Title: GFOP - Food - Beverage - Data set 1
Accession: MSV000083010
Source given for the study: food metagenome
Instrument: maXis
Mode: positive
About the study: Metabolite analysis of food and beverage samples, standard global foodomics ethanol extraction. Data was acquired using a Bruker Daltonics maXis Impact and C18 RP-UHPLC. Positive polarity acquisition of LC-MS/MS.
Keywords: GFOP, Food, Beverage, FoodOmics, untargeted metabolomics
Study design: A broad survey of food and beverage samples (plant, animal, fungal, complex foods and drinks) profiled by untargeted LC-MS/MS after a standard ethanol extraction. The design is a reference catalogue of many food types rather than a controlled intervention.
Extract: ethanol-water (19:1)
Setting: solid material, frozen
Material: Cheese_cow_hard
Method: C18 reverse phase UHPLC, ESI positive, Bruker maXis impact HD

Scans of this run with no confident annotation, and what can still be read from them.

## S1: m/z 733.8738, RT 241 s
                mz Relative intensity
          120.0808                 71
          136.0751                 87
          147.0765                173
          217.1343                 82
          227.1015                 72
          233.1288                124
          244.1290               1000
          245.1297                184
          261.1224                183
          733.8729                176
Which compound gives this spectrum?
By mass alone: 147.0765 C5H11N2O3+, 120.0808 C8H10N+.

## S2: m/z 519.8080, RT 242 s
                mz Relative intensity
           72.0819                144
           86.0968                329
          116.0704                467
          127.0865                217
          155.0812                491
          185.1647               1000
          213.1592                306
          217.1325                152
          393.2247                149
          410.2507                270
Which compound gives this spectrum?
By mass alone: 155.0812 C7H11N2O2+, 127.0865 C6H11N2O+, 116.0704 C5H10NO2+, 86.0968 C5H12N+. Often a marker: 86.0968 (leucine or isoleucine immonium); isomers are possible.

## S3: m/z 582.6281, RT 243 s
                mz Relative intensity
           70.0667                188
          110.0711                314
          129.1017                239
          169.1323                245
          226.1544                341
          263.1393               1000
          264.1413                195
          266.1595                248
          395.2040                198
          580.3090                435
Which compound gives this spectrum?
By mass alone: 110.0711 C5H8N3+. Often a marker: 110.0711 (histidine immonium); isomers are possible.

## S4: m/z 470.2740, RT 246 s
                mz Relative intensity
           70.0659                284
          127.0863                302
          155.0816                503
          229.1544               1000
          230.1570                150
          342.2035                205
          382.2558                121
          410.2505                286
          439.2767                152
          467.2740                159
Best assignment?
By mass alone: 155.0816 C7H11N2O2+, 127.0863 C6H11N2O+.

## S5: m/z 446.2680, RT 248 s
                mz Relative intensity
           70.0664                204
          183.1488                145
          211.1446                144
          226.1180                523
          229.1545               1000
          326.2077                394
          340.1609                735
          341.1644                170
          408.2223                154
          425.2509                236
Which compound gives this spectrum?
Not annotated.

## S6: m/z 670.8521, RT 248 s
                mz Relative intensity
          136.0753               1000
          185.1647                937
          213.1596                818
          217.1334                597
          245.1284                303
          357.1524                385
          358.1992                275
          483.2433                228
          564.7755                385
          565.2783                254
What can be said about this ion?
By mass alone: 136.0753 C8H10NO+. Often a marker: 136.0753 (tyrosine immonium); isomers are possible.

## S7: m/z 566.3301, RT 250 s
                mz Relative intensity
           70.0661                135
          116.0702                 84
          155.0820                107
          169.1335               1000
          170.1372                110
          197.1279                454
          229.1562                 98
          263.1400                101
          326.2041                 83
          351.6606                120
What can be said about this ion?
By mass alone: 169.1335 C9H17N2O+, 155.0820 C7H11N2O2+, 116.0702 C5H10NO2+.

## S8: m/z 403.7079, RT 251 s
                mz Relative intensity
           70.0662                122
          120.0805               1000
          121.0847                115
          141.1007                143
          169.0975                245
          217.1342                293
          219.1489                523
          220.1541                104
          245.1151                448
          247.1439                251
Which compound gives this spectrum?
By mass alone: 169.0975 C8H13N2O2+, 120.0805 C8H10N+. Often a marker: 120.0805 (phenylalanine immonium); isomers are possible.

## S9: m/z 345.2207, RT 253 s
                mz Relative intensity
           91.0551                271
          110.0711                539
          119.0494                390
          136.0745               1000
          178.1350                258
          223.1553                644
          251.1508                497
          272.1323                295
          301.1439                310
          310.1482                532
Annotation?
By mass alone: 110.0711 C5H8N3+. Often a marker: 110.0711 (histidine immonium); isomers are possible.

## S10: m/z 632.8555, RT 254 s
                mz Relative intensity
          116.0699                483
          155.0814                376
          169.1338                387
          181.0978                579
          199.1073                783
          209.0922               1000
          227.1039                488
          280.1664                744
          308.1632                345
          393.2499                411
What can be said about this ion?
By mass alone: 169.1338 C9H17N2O+, 155.0814 C7H11N2O2+.

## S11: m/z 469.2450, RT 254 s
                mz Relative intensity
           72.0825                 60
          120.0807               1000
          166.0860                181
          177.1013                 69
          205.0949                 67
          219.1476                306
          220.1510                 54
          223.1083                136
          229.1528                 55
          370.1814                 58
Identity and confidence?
Ion C25H33N4O5+, likely [M+H]+ of C25H32N4O5; structure open. Class: Polypeptides. This scan alone may not settle the call. Confidence 0.82.
Candidates for C25H32N4O5 [M+H]+, with the chance of each: CC(C)C(N)C(=O)NCC(=O)NC(Cc1ccccc1)C(=O)NC(Cc1ccccc1)C(=O)O: 0.30 | CCCC(N)C(=O)NCC(=O)NC(Cc1ccccc1)C(=O)NC(Cc1ccccc1)C(=O)O: 0.07 | not listed: 0.63
Peaks: 120.0807 C8H10N+ | 166.0860 C9H12NO2+ | 177.1013 C10H13N2O+ | 223.1083 C11H15N2O3+

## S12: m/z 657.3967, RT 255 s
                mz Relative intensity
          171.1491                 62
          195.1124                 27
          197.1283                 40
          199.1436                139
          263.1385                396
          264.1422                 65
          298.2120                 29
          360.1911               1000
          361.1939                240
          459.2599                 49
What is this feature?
Likely CC(C)C(N)C(=O)NC(C(=O)NC(C(=O)N1CCCC1C(=O)N1CCCC1C(=O)NC(Cc1ccccc1)C(=O)O)C(C)C)C(C)C or a close isomer (C34H52N6O7, [M+H]+). Class: Polypeptides. Confidence 0.72.
Candidates for C34H52N6O7 [M+H]+, with the chance of each: CC(C)C(N)C(=O)NC(C(=O)NC(C(=O)N1CCCC1C(=O)N1CCCC1C(=O)NC(Cc1ccccc1)C(=O)O)C(C)C)C(C)C: 0.72 | not listed: 0.28
Peaks: 171.1491 C9H19N2O+ | 199.1436 C10H19N2O2+ | 263.1385 C14H19N2O3+ | 360.1911 C19H26N3O4+ | 459.2599 C24H35N4O5+

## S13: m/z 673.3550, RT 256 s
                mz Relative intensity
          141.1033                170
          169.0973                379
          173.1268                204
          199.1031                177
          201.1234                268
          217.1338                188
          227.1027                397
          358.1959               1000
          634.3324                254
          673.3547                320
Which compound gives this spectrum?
Best ion formula, uncertain: C33H49N6O9+. Confidence 0.55.
Peaks: 169.0973 C8H13N2O2+ | 199.1031 C4H15N4O5+ | 201.1234 C9H17N2O3+ | 217.1338 C13H17N2O+ | 227.1027 C10H15N2O4+ | 634.3324 C30H46N6O9+• | 673.3547 precursor

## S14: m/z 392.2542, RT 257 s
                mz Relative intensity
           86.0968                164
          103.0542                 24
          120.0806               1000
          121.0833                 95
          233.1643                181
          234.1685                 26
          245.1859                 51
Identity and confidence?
[M+H]+ of C21H33N3O4; a weak lead is Phe-Leu-Ile, CCC(C)C(NC(=O)C(CC(C)C)NC(=O)C(N)Cc1ccccc1)C(=O)O or something close to it. Class: Polypeptides. Confidence 0.53.
Peaks: 86.0968 C5H12N+ | 120.0806 C8H10N+ | 233.1643 C14H21N2O+ | 245.1859 C12H25N2O3+

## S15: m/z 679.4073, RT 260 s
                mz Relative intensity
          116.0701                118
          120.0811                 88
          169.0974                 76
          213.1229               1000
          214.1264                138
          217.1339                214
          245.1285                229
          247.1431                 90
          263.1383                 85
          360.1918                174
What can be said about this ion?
By mass alone: 169.0974 C8H13N2O2+, 120.0811 C8H10N+, 116.0701 C5H10NO2+.

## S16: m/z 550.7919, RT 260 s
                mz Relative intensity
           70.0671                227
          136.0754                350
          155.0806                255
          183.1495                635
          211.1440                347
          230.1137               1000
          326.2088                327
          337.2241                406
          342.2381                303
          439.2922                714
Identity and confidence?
By mass alone: 136.0754 C8H10NO+. Often a marker: 136.0754 (tyrosine immonium); isomers are possible.

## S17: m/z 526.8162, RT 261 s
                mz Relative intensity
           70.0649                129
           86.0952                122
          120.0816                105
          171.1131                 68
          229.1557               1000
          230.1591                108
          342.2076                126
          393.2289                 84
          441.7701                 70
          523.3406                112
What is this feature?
By mass alone: 171.1131 C8H15N2O2+, 70.0649 C4H8N+.

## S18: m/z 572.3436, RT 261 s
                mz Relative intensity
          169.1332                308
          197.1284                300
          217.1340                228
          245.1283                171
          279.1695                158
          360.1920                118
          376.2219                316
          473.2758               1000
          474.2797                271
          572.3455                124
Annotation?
[M+H]+ of C30H45N5O6; a weak lead is CC(C)CC(NC(=O)C(Cc1ccccc1)NC(=O)C1CCCN1C(=O)C1CCCN1C(=O)C(N)C(C)C)C(=O)O or something close to it. Class: Polypeptides. Confidence 0.53.
Candidates for C30H45N5O6 [M+H]+, with the chance of each: CC(C)CC(NC(=O)C(Cc1ccccc1)NC(=O)C1CCCN1C(=O)C1CCCN1C(=O)C(N)C(C)C)C(=O)O: 0.53 | CCC(C)C(NC(=O)C(Cc1ccccc1)NC(=O)C1CCCN1C(=O)C1CCCN1C(=O)C(N)C(C)C)C(=O)O (in silico): 0.05 | not listed: 0.42
Peaks: 169.1332 C9H17N2O+ | 197.1284 C10H17N2O2+ | 217.1340 C13H17N2O+ | 245.1283 C14H17N2O2+ | 279.1695 C15H23N2O3+ | 360.1920 C19H26N3O4+ | 376.2219 C20H30N3O4+ | 473.2758 C25H37N4O5+ (loss of C5H9NO) | 572.3455 precursor

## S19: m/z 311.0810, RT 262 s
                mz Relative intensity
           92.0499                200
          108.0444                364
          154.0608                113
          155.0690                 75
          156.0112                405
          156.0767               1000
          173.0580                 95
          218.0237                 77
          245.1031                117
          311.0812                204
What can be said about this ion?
[M+H]+ of C12H14N4O4S, probably Sulfadimethoxine, COc1cc(NS(=O)(=O)c2ccc(N)cc2)nc(OC)n1. Class: Benzene and substituted derivatives. Confidence 0.79.
Candidates for C12H14N4O4S [M+H]+, with the chance of each: Sulfadimethoxine, COc1cc(NS(=O)(=O)c2ccc(N)cc2)nc(OC)n1: 0.79 | sulphamoprine, COc1cc(OC)nc(NS(=O)(=O)c2ccc(N)cc2)n1: 0.09 | Sulfadoxine, COc1ncnc(NS(=O)(=O)c2ccc(N)cc2)c1OC: 0.05 | not listed: 0.07
Peaks: 92.0499 C6H6N+ from *c1ccc(N)cc1 | 108.0444 C6H6NO+ | 154.0608 C6H8N3O2+ from *Nc1cc(OC)nc(OC)n1 | 156.0112 C6H6NO2S+ from *S(=O)(=O)c1ccc(N)cc1 | 156.0767 C6H10N3O2+ from *Nc1cc(OC)nc(OC)n1 | 218.0237 C6H8N3O4S+ from *S(=O)(=O)Nc1cc(OC)nc(OC)n1 | 245.1031 C12H13N4O2+ (loss of H2O2S) | 311.0812 precursor

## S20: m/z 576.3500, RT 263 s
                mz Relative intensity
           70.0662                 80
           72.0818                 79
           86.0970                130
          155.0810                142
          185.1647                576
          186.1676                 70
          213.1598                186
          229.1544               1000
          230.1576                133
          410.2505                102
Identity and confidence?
Best ion formula, uncertain: C28H46N7O6+. This spectrum alone may not be enough to confirm it. Confidence 0.78.
Peaks: 86.0970 C5H12N+ | 155.0810 C7H11N2O2+ | 185.1647 C10H21N2O+ | 213.1598 C11H21N2O2+ | 229.1544 C11H21N2O3+ | 410.2505 C18H32N7O4+

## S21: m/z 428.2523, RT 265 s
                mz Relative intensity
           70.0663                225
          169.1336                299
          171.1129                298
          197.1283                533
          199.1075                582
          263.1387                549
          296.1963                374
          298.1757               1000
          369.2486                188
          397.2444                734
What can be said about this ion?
By mass alone: 171.1129 C8H15N2O2+, 169.1336 C9H17N2O+.

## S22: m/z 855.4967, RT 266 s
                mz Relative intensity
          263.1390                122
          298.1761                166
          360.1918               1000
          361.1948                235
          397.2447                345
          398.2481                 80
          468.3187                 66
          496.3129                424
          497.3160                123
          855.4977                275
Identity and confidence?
[M+H]+ of C43H66N8O10; a weak lead is CC(C)C(NC(=O)C(NC(=O)C1CCCN1C(=O)C(N)C(C)O)C(C)C)C(=O)NC(C(=O)N1CCCC1C(=O)N1CCCC1C(=O)NC(Cc1ccccc1)C(=O)O)C(C)C or something close to it. Confidence 0.60.
Candidates for C43H66N8O10 [M+H]+, with the chance of each: CC(C)C(NC(=O)C(NC(=O)C1CCCN1C(=O)C(N)C(C)O)C(C)C)C(=O)NC(C(=O)N1CCCC1C(=O)N1CCCC1C(=O)NC(Cc1ccccc1)C(=O)O)C(C)C: 0.60 | not listed: 0.40
Peaks: 263.1390 C14H19N2O3+ | 298.1761 C14H24N3O4+ | 468.3187 C23H42N5O5+ | 855.4977 precursor

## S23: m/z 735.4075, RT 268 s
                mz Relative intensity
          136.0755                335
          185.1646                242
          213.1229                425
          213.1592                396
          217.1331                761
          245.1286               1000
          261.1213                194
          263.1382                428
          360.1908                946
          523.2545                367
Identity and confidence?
[M+H]+ of C39H54N6O8; a weak lead is CC(C)CC(N)C(=O)NC(C(=O)NC(Cc1ccc(O)cc1)C(=O)N1CCCC1C(=O)NC(Cc1ccccc1)C(=O)N1CCCC1C(=O)O)C(C)C or something close to it. Confidence 0.52.
Candidates for C39H54N6O8 [M+H]+, with the chance of each: CC(C)CC(N)C(=O)NC(C(=O)NC(Cc1ccc(O)cc1)C(=O)N1CCCC1C(=O)NC(Cc1ccccc1)C(=O)N1CCCC1C(=O)O)C(C)C: 0.38 | CCC(C)C(NC(=O)C(N)C(C)C)C(=O)NC(Cc1ccc(O)cc1)C(=O)N1CCCC1C(=O)NC(Cc1ccccc1)C(=O)N1CCCC1C(=O)O (in silico): 0.03 | not listed: 0.59
Peaks: 136.0755 C8H10NO+ | 185.1646 C10H21N2O+ | 213.1229 C10H17N2O3+ | 213.1592 C11H21N2O2+ | 217.1331 C13H17N2O+ | 245.1286 C14H17N2O2+ | 263.1382 C14H19N2O3+ | 360.1908 C19H26N3O4+ | 523.2545 C28H35N4O6+

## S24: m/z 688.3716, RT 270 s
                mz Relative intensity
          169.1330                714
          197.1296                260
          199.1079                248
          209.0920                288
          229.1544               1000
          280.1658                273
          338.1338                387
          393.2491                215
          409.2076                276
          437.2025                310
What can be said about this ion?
No annotation.

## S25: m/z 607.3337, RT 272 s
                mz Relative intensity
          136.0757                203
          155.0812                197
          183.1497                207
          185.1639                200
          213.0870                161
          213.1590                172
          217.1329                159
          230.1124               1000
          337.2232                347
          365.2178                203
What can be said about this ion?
By mass alone: 155.0812 C7H11N2O2+, 136.0757 C8H10NO+. Often a marker: 136.0757 (tyrosine immonium); isomers are possible.

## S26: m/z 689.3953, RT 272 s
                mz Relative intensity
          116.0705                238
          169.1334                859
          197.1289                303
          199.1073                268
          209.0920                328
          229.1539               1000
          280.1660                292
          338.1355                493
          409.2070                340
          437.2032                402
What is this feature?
By mass alone: 169.1334 C9H17N2O+, 116.0705 C5H10NO2+.

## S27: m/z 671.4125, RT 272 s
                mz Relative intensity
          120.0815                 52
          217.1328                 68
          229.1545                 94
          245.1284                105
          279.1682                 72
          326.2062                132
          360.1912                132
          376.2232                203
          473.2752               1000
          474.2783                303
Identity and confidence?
[M+H]+ of C35H54N6O7; a weak lead is CC(C)CC(NC(=O)C(Cc1ccccc1)NC(=O)C1CCCN1C(=O)C1CCCN1C(=O)C(NC(=O)C(N)C(C)C)C(C)C)C(=O)O or something close to it. Class: Polypeptides. Confidence 0.57.
Candidates for C35H54N6O7 [M+H]+, with the chance of each: CC(C)CC(NC(=O)C(Cc1ccccc1)NC(=O)C1CCCN1C(=O)C1CCCN1C(=O)C(NC(=O)C(N)C(C)C)C(C)C)C(=O)O: 0.57 | CCC(C)C(NC(=O)C(Cc1ccccc1)NC(=O)C1CCCN1C(=O)C1CCCN1C(=O)C(NC(=O)C(N)C(C)C)C(C)C)C(=O)O (in silico): 0.05 | not listed: 0.38
Peaks: 120.0815 C8H10N+ | 217.1328 C13H17N2O+ | 229.1545 C11H21N2O3+ | 245.1284 C14H17N2O2+ | 360.1912 C19H26N3O4+ | 376.2232 C20H30N3O4+ | 473.2752 C25H37N4O5+

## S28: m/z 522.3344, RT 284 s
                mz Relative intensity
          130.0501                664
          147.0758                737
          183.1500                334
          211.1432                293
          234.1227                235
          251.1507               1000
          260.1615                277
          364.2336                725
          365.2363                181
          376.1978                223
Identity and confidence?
By mass alone: 147.0758 C5H11N2O3+, 130.0501 C5H8NO3+.

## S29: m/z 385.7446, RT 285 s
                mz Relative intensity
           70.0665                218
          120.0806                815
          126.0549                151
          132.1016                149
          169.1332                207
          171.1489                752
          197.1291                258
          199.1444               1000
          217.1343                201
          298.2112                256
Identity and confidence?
By mass alone: 171.1489 C9H19N2O+, 169.1332 C9H17N2O+, 132.1016 C6H14NO2+, 126.0549 C6H8NO2+, 120.0806 C8H10N+. Often a marker: 120.0806 (phenylalanine immonium); isomers are possible.

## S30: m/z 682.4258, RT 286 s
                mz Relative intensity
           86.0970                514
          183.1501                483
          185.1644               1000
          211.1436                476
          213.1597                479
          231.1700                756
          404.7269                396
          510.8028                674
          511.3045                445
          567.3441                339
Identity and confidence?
By mass alone: 86.0970 C5H12N+. Often a marker: 86.0970 (leucine or isoleucine immonium); isomers are possible.

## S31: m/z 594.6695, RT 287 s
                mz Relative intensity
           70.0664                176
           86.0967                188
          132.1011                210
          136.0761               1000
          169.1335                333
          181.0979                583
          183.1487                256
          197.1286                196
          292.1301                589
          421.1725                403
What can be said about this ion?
By mass alone: 169.1335 C9H17N2O+, 136.0761 C8H10NO+, 86.0967 C5H12N+. Often a marker: 136.0761 (tyrosine immonium), 86.0967 (leucine or isoleucine immonium); isomers are possible.

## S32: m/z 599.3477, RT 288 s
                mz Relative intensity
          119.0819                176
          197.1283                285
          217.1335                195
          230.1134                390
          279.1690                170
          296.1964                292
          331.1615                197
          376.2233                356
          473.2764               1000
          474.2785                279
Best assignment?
By mass alone: 119.0819 C4H11N2O2+.

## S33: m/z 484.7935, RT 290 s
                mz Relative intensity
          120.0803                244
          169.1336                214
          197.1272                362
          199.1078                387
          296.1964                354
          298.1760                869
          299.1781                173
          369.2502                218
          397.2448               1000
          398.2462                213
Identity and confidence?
By mass alone: 169.1336 C9H17N2O+, 120.0803 C8H10N+. Often a marker: 120.0803 (phenylalanine immonium); isomers are possible.

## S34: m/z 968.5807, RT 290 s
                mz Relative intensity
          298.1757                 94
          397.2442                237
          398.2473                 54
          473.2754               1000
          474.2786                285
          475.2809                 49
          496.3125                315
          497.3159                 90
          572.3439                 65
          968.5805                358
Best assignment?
[M+H]+ of C49H77N9O11; a weak lead is CC(C)CC(NC(=O)C(Cc1ccccc1)NC(=O)C1CCCN1C(=O)C1CCCN1C(=O)C(NC(=O)C(NC(=O)C(NC(=O)C1CCCN1C(=O)C(N)C(C)O)C(C)C)C(C)C)C(C)C)C(=O)O or something close to it. Class: Polypeptides. Confidence 0.51.
Candidates for C49H77N9O11 [M+H]+, with the chance of each: CC(C)CC(NC(=O)C(Cc1ccccc1)NC(=O)C1CCCN1C(=O)C1CCCN1C(=O)C(NC(=O)C(NC(=O)C(NC(=O)C1CCCN1C(=O)C(N)C(C)O)C(C)C)C(C)C)C(C)C)C(=O)O: 0.38 | not listed: 0.62
Peaks: 298.1757 C14H24N3O4+ | 968.5805 precursor
